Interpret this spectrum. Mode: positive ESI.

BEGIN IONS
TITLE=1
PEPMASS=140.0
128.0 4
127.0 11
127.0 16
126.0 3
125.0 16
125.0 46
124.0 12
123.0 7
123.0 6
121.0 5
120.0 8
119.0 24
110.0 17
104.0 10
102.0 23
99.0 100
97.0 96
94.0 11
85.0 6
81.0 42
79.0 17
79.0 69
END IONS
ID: Ion formula probably C2H7NO4P+. This scan alone may not settle the call. tR 0.5 min.

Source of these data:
Acquired on: Maxis II HD Bruker q-TOF
Run type: standard
Data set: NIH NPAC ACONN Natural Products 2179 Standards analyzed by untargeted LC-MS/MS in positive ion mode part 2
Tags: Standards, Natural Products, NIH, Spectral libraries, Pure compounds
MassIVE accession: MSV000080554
